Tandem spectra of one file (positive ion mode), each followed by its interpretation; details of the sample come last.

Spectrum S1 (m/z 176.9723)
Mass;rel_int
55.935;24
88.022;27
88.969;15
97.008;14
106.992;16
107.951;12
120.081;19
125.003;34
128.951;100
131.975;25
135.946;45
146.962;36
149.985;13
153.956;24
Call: Reads as inorganic or metal-containing ion. tR 55 s.

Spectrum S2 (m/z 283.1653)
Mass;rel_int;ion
55.055;2;C4H7+
59.050;1;
81.070;1;
83.049;2;C5H7O+
83.061;11;C4H7N2+
83.086;1;
89.060;2;
101.060;7;C5H9O2+ (loss of C9H14N2O2)
133.086;1;
183.113;17;C9H15N2O2+ (loss of C5H8O2)
184.117;1;
216.098;3;
283.165;100;precursor
Call: Tentative composition C14H23N2O4+. tR 60 s.
Candidates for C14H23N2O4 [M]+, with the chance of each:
- Cc1n(CCCCC(=O)O)cc[n+]1CCCCC(=O)O (in silico): 16%
- none of these: 84%

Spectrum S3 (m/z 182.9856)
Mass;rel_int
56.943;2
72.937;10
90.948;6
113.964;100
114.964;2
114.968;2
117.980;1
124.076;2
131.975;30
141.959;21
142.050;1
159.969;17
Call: Reads as inorganic or metal-containing ion. tR 47 s.

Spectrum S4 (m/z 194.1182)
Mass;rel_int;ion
70.065;6;C4H8N+ (loss of C7H8O2)
73.029;8;C3H5O2+ (loss of C8H11N)
80.050;21;C5H6N+ (loss of C6H10O2)
89.060;53;
133.086;13;
135.044;16;C8H7O2+ (loss of C3H9N)
136.076;8;C8H10NO+ (loss of C3H6O)
138.067;7;
142.979;7;
149.060;13;C9H9O2+ (loss of C2H7N)
149.962;11;
170.974;12;
172.978;6;
194.118;100;precursor
Call: Tentative composition C11H16NO2+. tR 53 s.

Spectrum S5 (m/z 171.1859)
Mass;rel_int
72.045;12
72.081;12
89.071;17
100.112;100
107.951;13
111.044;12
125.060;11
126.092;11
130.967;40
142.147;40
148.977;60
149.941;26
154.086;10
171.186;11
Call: The ion is C10H23N2+. This scan alone may not settle the call. Much of the strong signal is not assigned to this ion. tR 54 s.

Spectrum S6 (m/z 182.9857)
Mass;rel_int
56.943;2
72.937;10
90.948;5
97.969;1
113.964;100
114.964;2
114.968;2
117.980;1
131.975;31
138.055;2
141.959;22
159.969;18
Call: Reads as inorganic or metal-containing ion. tR 57 s.

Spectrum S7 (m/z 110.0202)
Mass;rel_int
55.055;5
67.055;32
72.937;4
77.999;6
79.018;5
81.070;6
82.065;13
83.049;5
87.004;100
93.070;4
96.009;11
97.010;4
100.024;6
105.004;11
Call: Likely magnesium adduct ion: MgC2H4N3O+. This scan alone may not settle the call. tR 60 s.

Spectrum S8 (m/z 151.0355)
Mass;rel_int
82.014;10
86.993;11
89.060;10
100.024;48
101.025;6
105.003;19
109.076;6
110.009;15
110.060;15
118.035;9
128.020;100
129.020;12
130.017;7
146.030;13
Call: Likely magnesium adduct ion: MgC5H7N2O2+. tR 55 s.

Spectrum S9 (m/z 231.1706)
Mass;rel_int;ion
55.055;4;C4H7+ (loss of C7H16N2O3)
72.081;100;C4H10N+ (loss of C7H13NO3)
73.084;5;
86.097;59;C5H12N+ (loss of C6H11NO3)
87.100;3;
118.086;2;
123.044;1;
132.102;9;C6H14NO2+ (loss of C5H9NO)
184.134;3;
185.165;5;C10H21N2O+ (loss of CH2O2)
231.171;8;precursor
Call: Ion C11H23N2O3+, likely [M+H]+ of C11H22N2O3; structure open. tR 49 s.
Candidates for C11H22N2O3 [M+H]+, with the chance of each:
- Valylleucine, CC(C)CC(NC(=O)C(N)C(C)C)C(=O)O: 13%
- ValylIsoleucine, CCC(C)C(NC(=O)C(N)C(C)C)C(=O)O: 9%
- none of these: 78%

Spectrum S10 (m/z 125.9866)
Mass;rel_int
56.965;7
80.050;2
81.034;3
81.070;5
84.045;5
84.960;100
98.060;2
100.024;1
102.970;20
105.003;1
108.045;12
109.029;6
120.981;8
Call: Likely calcium adduct ion: CaC3H4NO2+. tR 58 s.

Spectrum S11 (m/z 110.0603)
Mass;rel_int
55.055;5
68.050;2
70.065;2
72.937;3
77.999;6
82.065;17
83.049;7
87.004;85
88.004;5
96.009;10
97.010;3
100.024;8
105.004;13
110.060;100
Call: Tentative composition C6H8NO+. This scan alone may not settle the call. tR 54 s.

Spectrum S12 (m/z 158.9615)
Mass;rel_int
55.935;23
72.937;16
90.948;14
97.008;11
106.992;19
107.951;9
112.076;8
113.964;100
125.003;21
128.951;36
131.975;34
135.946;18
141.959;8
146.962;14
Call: Reads as inorganic or metal-containing ion. tR 54 s.

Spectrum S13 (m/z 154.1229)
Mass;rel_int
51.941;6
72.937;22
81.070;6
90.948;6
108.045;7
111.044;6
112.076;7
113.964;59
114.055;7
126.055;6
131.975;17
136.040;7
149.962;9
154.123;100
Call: Tentative composition C9H16NO+. This scan alone may not settle the call. tR 47 s.

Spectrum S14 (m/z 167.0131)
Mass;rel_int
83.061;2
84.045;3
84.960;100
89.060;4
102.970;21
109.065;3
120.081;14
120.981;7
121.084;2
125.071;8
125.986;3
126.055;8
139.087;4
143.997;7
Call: Likely calcium adduct ion: CaC5H7N2O2+. tR 57 s.

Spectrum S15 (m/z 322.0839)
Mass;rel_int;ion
70.065;6;C4H8N+
83.049;6;C5H7O+
84.081;10;C5H10N+
108.042;9;C4H7NNaO+
110.097;6;C7H12N+
205.032;7;C11H9O2S+ (loss of CH8N3NaO2)
236.047;100;C8H11N3NaO2S+ (loss of C4H6O2)
237.050;13;
304.073;21;C12H15N3NaO3S+ (loss of H2O)
322.084;21;precursor
Call: Tentative composition C12H17N3NaO4S+. tR 51 s.

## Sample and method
Organism: Homo sapiens
MS platform: Q Exactive
Preparation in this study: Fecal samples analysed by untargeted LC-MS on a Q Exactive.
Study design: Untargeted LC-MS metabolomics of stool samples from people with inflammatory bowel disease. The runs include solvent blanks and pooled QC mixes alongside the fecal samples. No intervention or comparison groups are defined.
This injection: material: feces; clinical group: inflammatory bowel disease
Dataset: IBD Stool Samples Metabolomics
Repository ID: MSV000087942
